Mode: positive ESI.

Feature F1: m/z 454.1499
454.1499 ... 100 <precursor>
408.1442 ... 38 <C23H22NO6+>
282.0757 ... 8
231.1017 ... 9 <C14H15O3+>
178.0500 ... 36 <C9H8NO3+>
139.0390 ... 5 <C7H7O3+>
135.0442 ... 5 <C8H7O2+>
100.1126 ... 10 <C6H14N+>
97.0654 ... 36 <C6H9O+>
79.0550 ... 5 <C6H7+>
Result: Ion C24H24NO8+, likely [M+H]+ of C24H23NO8; structure open. CE 27.5.

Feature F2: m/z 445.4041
137.1326 ... 40 <C10H17+>
135.1170 ... 44 <C10H15+>
123.1171 ... 39 <C9H15+>
121.1015 ... 46 <C9H13+>
109.1016 ... 67 <C8H13+>
107.0860 ... 67 <C8H11+>
95.0861 ... 100 <C7H11+>
93.0705 ... 41 <C7H9+>
85.0655 ... 47 <C5H9O+>
81.0705 ... 73 <C6H9+>
Result: Ion C30H53O2+, likely [M+H]+ of C30H52O2; structure open. CE 27.5.

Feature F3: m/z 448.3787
413.3417 ... 100 <C28H45O2+>
395.3311 ... 24 <C28H43O+>
273.2209 ... 13
135.1170 ... 16 <C10H15+>
123.1172 ... 12 <C9H15+>
121.1017 ... 11 <C9H13+>
109.1016 ... 15 <C8H13+>
107.0857 ... 13 <C8H11+>
95.0861 ... 28 <C7H11+>
81.0706 ... 22 <C6H9+>
Result: Ion C28H50NO3+, likely [M+NH4]+ of C28H46O3; structure open. CE 27.5.

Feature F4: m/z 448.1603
448.1604 ... 47 <precursor>
297.0765 ... 4
286.1075 ... 100 <C16H16NO4+>
Result: Ion formula probably C22H26NO9+. CE 27.5.

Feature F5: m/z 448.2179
164.0919 ... 5 <C6H14NO4+>
147.0654 ... 23 <C6H11O4+>
145.0498 ... 6 <C6H9O4+>
129.0549 ... 46 <C6H9O3+>
111.0446 ... 5 <C6H7O2+>
97.0290 ... 6 <C5H5O2+>
85.0291 ... 100 <C4H5O2+>
83.0501 ... 7 <C5H7O+>
71.0500 ... 72 <C4H7O+>
57.0344 ... 10 <C3H5O+>
Result: Tentatively CC1OC(OC2C(O)C(CO)OC(OCCc3ccccc3)C2O)C(O)C(O)C1O or a related isomer (C20H30O10, [M+NH4]+). Likely class: Organooxygen compounds. CE 27.5.
Ranked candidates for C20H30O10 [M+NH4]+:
  2-Phenylethyl D-rutinoside, CC1OC(OCC2OC(OCCc3ccccc3)C(O)C(O)C2O)C(O)C(O)C1O 0.30
  CC1OC(OC2C(O)C(CO)OC(OCCc3ccccc3)C2O)C(O)C(O)C1O 0.05
  CC1OC(OC2C(OCCc3ccccc3)OC(CO)C(O)C2O)C(O)C(O)C1O 0.04
  not listed 0.61

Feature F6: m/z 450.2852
235.2059 ... 19 <C16H27O+>
181.0492 ... 25 <C9H9O4+>
163.0391 ... 100 <C9H7O3+>
135.1171 ... 20 <C10H15+>
135.0441 ... 15 <C8H7O2+>
121.1017 ... 21 <C9H13+>
95.0861 ... 27 <C7H11+>
93.0704 ... 18 <C7H9+>
81.0706 ... 23 <C6H9+>
67.0551 ... 34 <C5H7+>
Result: Ion C25H40NO6+, likely [M+NH4]+ of C25H36O6; structure open. CE 27.5.

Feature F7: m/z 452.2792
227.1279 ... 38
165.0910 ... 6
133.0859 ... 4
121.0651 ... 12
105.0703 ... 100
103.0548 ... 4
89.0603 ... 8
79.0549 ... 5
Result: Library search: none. Candidate ion formulas, none certain: C28H38NO4+ (score 0.78, explains 89%). Assuming C28H38NO4+: fragments: 227.1279 C12H19O4+, 165.0910 C10H13O2+, 121.0651 C8H9O+, 105.0703 C8H9+, 103.0548 C8H7+, 79.0549 C6H7+. CE 27.5.

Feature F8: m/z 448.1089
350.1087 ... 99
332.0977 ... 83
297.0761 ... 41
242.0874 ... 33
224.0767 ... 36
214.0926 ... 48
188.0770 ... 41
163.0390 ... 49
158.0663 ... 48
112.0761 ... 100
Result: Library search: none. No formula scored well. Fragments with one fitting formula: 112.0761 C6H10NO+. CE 27.5.

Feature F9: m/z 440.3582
423.3318 ... 16 <C22H47O7+>
283.1753 ... 14 <C12H27O7+>
229.2162 ... 10 <C14H29O2+>
177.1122 ... 15 <C8H17O4+>
133.0861 ... 44 <C6H13O3+>
89.0603 ... 100 <C4H9O2+>
85.1018 ... 24 <C6H13+>
73.0655 ... 6 <C4H9O+>
71.0863 ... 24 <C5H11+>
57.0708 ... 30 <C4H9+>
Result: Tentatively CCCCCCCCCCOCCOCCOCCOCCOCCOCCO or a related isomer (C22H46O7, [M+NH4]+). Likely class: Organooxygen compounds. CE 27.5.
Ranked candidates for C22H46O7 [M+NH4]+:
  CCCCCCCCCCOCCOCCOCCOCCOCCOCCO 0.64
  CC(C)CCCCCCCOCCOCCOCCOCCOCCOCCO 0.06
  not listed 0.30

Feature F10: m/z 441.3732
441.3737 ... 100 <precursor>
343.2994 ... 22 <C24H39O+>
149.1327 ... 23 <C11H17+>
137.1325 ... 22 <C10H17+>
123.1172 ... 21 <C9H15+>
121.1015 ... 24 <C9H13+>
109.1017 ... 26 <C8H13+>
107.0860 ... 30 <C8H11+>
95.0861 ... 58 <C7H11+>
81.0707 ... 40 <C6H9+>
Result: Ion C30H49O2+, likely [M+H]+ of C30H48O2; structure open. Likely class: Prenol lipids. CE 27.5.
Ranked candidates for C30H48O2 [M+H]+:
  allobetulone, CC1(C)CCC23CCC4(C)C(CCC5C6(C)CCC(=O)C(C)(C)C6CCC54C)C2C1OC3 0.08
  Canophyllal, CC1C(=O)CCC2C1(C)CCC1C2(C)CCC2(C)C3CC(C)(C)CCC3(C=O)CCC12C 0.06
  not listed 0.86

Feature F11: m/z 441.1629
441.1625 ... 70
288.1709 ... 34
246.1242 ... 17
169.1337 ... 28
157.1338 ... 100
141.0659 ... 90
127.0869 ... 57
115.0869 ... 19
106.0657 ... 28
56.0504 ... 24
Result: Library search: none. Candidate ion formulas, none certain: C19H21N8O5+ (score 0.10, explains 69%); C19H29N4O4S2+ (score 0.09, explains 76%). Fragments with one fitting formula: 169.1337 C9H17N2O+, 157.1338 C8H17N2O+, 141.0659 C6H9N2O2+, 127.0869 C6H11N2O+, 115.0869 C5H11N2O+, 106.0657 C7H8N+. CE 27.5.

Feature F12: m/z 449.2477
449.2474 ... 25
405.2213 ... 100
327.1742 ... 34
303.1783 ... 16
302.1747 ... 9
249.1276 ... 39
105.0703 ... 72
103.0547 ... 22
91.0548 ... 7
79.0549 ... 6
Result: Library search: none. Candidate ion formulas, none certain: C24H37N2O4S+ (score 0.21, explains 96%). Fragments with one fitting formula: 105.0703 C8H9+, 103.0547 C8H7+, 91.0548 C7H7+, 79.0549 C6H7+. CE 27.5.

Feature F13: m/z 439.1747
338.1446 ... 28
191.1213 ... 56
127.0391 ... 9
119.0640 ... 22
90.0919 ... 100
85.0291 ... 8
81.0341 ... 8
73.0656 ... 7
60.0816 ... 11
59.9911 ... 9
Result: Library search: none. Candidate ion formulas, none certain: C17H31N2O9S+ (score 0.11, explains 80%). Fragments with one fitting formula: 127.0391 C6H7O3+, 90.0919 C4H12NO+, 85.0291 C4H5O2+, 81.0341 C5H5O+. CE 27.5.

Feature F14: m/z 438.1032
190.0499 ... 100 <C10H8NO3+>
162.0551 ... 67 <C9H8NO2+>
146.0598 ... 4
Result: Ion formula probably C19H20NO11+. CE 27.5.

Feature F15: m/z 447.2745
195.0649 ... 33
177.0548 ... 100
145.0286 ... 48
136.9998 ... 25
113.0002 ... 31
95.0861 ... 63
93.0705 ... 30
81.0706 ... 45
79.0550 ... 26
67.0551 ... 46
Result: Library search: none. No formula scored well. Fragments with one fitting formula: 95.0861 C7H11+, 93.0705 C7H9+. CE 27.5.

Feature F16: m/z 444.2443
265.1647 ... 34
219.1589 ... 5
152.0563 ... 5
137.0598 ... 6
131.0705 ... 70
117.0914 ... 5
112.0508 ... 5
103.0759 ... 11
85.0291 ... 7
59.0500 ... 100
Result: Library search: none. No formula scored well. Fragments with one fitting formula: 131.0705 C6H11O3+, 112.0508 C4H6N3O+, 103.0759 C5H11O2+, 85.0291 C4H5O2+. CE 27.5.

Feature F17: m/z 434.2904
165.0549 ... 17 <C9H9O3+>
147.0441 ... 42 <C9H7O2+>
133.0651 ... 100 <C9H9O+>
121.1017 ... 11 <C9H13+>
119.0497 ... 10 <C8H7O+>
105.0704 ... 35 <C8H9+>
95.0864 ... 14 <C7H11+>
91.0550 ... 9 <C7H7+>
81.0706 ... 10 <C6H9+>
67.0551 ... 15 <C5H7+>
Result: Ion C25H40NO5+, likely [M+NH4]+ of C25H36O5; structure open. CE 27.5.

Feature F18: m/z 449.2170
287.0555 ... 100
135.0811 ... 54 <C9H11O+>
117.0701 ... 36 <C9H9+>
107.0862 ... 48 <C8H11+>
95.0861 ... 32 <C7H11+>
93.0704 ... 64 <C7H9+>
91.0549 ... 75 <C7H7+>
81.0707 ... 62 <C6H9+>
79.0551 ... 63 <C6H7+>
67.0550 ... 45 <C5H7+>
Result: Ion C24H33O8+, likely [M+H]+ of C24H32O8; structure open. CE 27.5.
Ranked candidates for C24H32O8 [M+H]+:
  estradiol 3-glucuronide, CC12CCC3c4ccc(OC5OC(C(=O)O)C(O)C(O)C5O)cc4CCC3C1CCC2O 0.14
  not listed 0.86

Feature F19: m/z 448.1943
448.1943 ... 100 <precursor>
406.1724 ... 14 <C18H24N5O6+>
302.1249 ... 31 <C14H16N5O3+>
259.1192 ... 83
230.0928 ... 11 <C12H12N3O2+>
202.0978 ... 17 <C11H12N3O+>
134.0602 ... 11 <C8H8NO+>
132.0446 ... 22 <C8H6NO+>
126.0666 ... 11 <C5H8N3O+>
120.0448 ... 13 <C7H6NO+>
Result: Tentatively NC1=NC2NCC(CNc3ccc(C(=O)NC(CCC(=O)O)C(=O)O)cc3)NC2C(=O)N1 or a related isomer (C19H25N7O6, [M+H]+). Likely class: Carboxylic acids and derivatives. CE 27.5.
Ranked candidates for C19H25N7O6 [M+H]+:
  NC1=NC2NCC(CNc3ccc(C(=O)NC(CCC(=O)O)C(=O)O)cc3)NC2C(=O)N1 0.37
  not listed 0.63

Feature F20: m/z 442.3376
233.1748 ... 3
214.1803 ... 11 <C12H24NO2+>
175.1332 ... 11 <C9H19O3+>
117.0914 ... 31 <C6H13O2+>
81.0344 ... 3
59.0500 ... 100 <C3H7O+>
57.0344 ... 5 <C3H5O+>
Result: [M+NH4]+ of C21H44O8, probably PPG (7), CC(O)COC(C)COC(C)COC(C)COC(C)COC(C)COC(C)CO. Likely class: Organooxygen compounds. CE 27.5.
Ranked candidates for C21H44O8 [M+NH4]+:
  PPG (7), CC(O)COC(C)COC(C)COC(C)COC(C)COC(C)COC(C)CO 0.82
  CC(O)COCC(C)OCC(C)OCC(C)OCC(C)OCC(C)OCC(C)O 0.03
  not listed 0.15

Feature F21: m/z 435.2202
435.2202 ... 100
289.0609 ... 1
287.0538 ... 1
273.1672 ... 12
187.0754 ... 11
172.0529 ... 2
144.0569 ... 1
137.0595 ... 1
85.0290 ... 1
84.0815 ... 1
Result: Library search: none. No formula scored well. Neutral losses: C6H10O5 to 273.1672. Fragments with one fitting formula: 85.0290 C4H5O2+. CE 27.5.

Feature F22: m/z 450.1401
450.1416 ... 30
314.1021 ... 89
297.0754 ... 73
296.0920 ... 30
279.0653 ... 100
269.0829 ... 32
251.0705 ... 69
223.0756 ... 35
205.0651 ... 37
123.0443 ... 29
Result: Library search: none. No formula scored well. Fragments with one fitting formula: 123.0443 C7H7O2+. CE 27.5.

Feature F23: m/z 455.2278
189.1639 ... 100 <C14H21+>
147.1168 ... 28 <C11H15+>
133.1013 ... 40 <C10H13+>
127.0392 ... 36 <C6H7O3+>
119.0859 ... 48 <C9H11+>
105.0703 ... 41 <C8H9+>
95.0861 ... 42 <C7H11+>
85.0291 ... 48 <C4H5O2+>
81.0706 ... 27 <C6H9+>
81.0342 ... 26 <C5H5O+>
Result: Ion formula probably C23H35O9+. CE 27.5.

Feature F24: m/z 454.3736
437.3471 ... 19 <C23H49O7+>
283.1753 ... 15 <C12H27O7+>
243.2319 ... 8 <C15H31O2+>
177.1123 ... 16 <C8H17O4+>
133.0861 ... 44 <C6H13O3+>
89.0603 ... 100 <C4H9O2+>
85.1019 ... 18 <C6H13+>
73.0656 ... 5 <C4H9O+>
71.0863 ... 27 <C5H11+>
57.0708 ... 36 <C4H9+>
Result: Tentatively CCCCCCCCCCCOCCOCCOCCOCCOCCOCCO or a related isomer (C23H48O7, [M+NH4]+). Likely class: Organooxygen compounds. CE 27.5.
Ranked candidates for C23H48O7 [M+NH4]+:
  CCCCCCCCCCCOCCOCCOCCOCCOCCOCCO 0.67
  not listed 0.33

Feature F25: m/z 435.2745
256.2636 ... 13
207.0655 ... 21 <C11H11O4+>
181.0498 ... 18 <C9H9O4+>
163.0391 ... 100 <C9H7O3+>
135.0442 ... 14 <C8H7O2+>
123.1169 ... 15 <C9H15+>
95.0860 ... 25 <C7H11+>
93.0706 ... 14 <C7H9+>
81.0706 ... 38 <C6H9+>
67.0551 ... 21 <C5H7+>
Result: Ion formula probably C25H39O6+. CE 27.5.

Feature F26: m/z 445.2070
197.1538 ... 100 <C12H21O2+>
179.1432 ... 93 <C12H19O+>
161.1327 ... 40 <C12H17+>
127.0393 ... 72 <C6H7O3+>
109.0288 ... 45 <C6H5O2+>
95.0861 ... 46 <C7H11+>
85.0291 ... 90 <C4H5O2+>
81.0706 ... 54 <C6H9+>
81.0342 ... 56 <C5H5O+>
69.0343 ... 49 <C4H5O+>
Result: Ion C21H33O10+, likely [M+H]+ of C21H32O10; structure open. CE 27.5.

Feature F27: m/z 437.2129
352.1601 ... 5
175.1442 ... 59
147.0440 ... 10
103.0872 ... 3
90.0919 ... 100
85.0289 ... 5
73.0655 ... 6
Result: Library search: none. Candidate ion formulas, none certain: C18H33N2O10+ (score 0.61, explains 79%). Assuming C18H33N2O10+: peaks explained: 352.1601 C14H26NO9+, 175.1442 C8H19N2O2+, 147.0440 C9H7O2+, 90.0919 C4H12NO+, 85.0289 C4H5O2+, 73.0655 C4H9O+. CE 27.5.

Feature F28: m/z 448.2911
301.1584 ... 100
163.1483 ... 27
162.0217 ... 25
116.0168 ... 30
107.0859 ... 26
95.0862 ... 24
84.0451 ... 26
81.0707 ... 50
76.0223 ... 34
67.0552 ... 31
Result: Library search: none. No formula scored well. Fragments with one fitting formula: 163.1483 C12H19+, 107.0859 C8H11+, 95.0862 C7H11+, 84.0451 C4H6NO+. CE 27.5.

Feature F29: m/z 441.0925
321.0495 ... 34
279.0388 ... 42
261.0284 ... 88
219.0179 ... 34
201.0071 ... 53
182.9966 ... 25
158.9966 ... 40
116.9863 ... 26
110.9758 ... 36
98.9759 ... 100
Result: Reads as metal adduct ion. CE 27.5.

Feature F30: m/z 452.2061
323.1636 ... 9 <C13H27N2O5S+>
274.1036 ... 13 <C10H16N3O6+>
199.0718 ... 13 <C8H11N2O4+>
178.0500 ... 56 <C9H8NO3+>
153.0659 ... 14 <C7H9N2O2+>
145.0609 ... 100 <C5H9N2O3+>
130.0499 ... 13 <C5H8NO3+>
127.0506 ... 11 <C5H7N2O2+>
99.0558 ... 78 <C4H7N2O+>
84.0451 ... 22 <C4H6NO+>
Result: Ion C18H34N3O8S+, likely [M+H]+ of C18H33N3O8S; structure open. Likely class: Carboxylic acids and derivatives. CE 27.5.
Ranked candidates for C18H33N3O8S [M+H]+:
  CCCCCCCCS(=O)(=O)CC(NC(=O)CCC(N)C(=O)O)C(=O)NCC(=O)O (in silico) 0.16
  not listed 0.84

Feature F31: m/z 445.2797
265.2166 ... 100 <C17H29O2+>
123.1171 ... 25 <C9H15+>
121.1012 ... 27 <C9H13+>
109.1015 ... 27 <C8H13+>
95.0862 ... 64 <C7H11+>
93.0705 ... 25 <C7H9+>
85.0656 ... 71 <C5H9O+>
81.0706 ... 62 <C6H9+>
70.0123 ... 29
67.0550 ... 37 <C5H7+>
Result: Ion formula probably C23H41O8+. CE 27.5.

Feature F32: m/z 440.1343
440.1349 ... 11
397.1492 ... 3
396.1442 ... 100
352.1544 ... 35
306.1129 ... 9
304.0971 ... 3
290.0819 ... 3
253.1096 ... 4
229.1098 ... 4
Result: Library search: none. Candidate ion formulas, none certain: C23H22NO8+ (score 0.89, explains 90%). Assuming C23H22NO8+: assigned ions: 396.1442 C22H22NO6+, 352.1544 C21H22NO4+, 306.1129 C19H16NO3+. Neutral losses: CO2 to 396.1442. CE 27.5.

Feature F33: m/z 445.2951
165.0552 ... 35 <C9H9O3+>
147.0443 ... 100 <C9H7O2+>
121.1017 ... 15 <C9H13+>
119.0496 ... 30 <C8H7O+>
109.1017 ... 16 <C8H13+>
95.0861 ... 35 <C7H11+>
93.0706 ... 14 <C7H9+>
91.0546 ... 19 <C7H7+>
81.0706 ... 45 <C6H9+>
67.0551 ... 29 <C5H7+>
Result: Ion C27H41O5+, likely [M+H]+ of C27H40O5; structure open. CE 27.5.
Ranked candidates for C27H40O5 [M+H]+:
  CCCCCCC(CC=CCCCCCCCC(=O)O)OC(=O)C=Cc1ccc(O)cc1 0.28
  not listed 0.72

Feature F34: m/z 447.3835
447.3835 ... 100 <precursor>
165.0913 ... 75 <C10H13O2+>
149.0235 ... 67
111.1173 ... 44 <C8H15+>
97.1017 ... 57 <C7H13+>
83.0863 ... 71 <C6H11+>
71.0864 ... 75 <C5H11+>
69.0708 ... 94 <C5H9+>
57.0708 ... 79 <C4H9+>
55.0552 ... 46 <C4H7+>
Result: Ion C29H51O3+, likely [M+H]+ of C29H50O3; structure open. Likely class: Prenol lipids. CE 27.5.
Ranked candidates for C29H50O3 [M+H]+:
  Tocopherylquinone, CC1=C(C)C(=O)C(CCC(C)(O)CCCC(C)CCCC(C)CCCC(C)C)=C(C)C1=O 0.30
  Cc1c(O)c(C)c2c(c1CO)OC(C)(CCCC(C)CCCC(C)CCCC(C)C)CC2 0.16
  CC1=C(C)C2(O)OC(C)(CCCC(C)CCCC(C)CCCC(C)C)CCC2=C(C)C1=O 0.10
  CC1=C(C)C2=C(CCC(C)(CCCC(C)CCCC(C)CCCC(C)C)O2)C(C)(O)C1=O 0.07
  Cc1c(C)c2c(c(C)c1OO)CCC(C)(CCCC(C)CCCC(C)CCCC(C)C)O2 0.06
  not listed 0.31

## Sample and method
Study organism: Adiantum capillus-veneris
Acquired on: Q Exactive
Study: Reference metabolome of Adiantum capillus-veneris, several tissues, redundant spectra removed
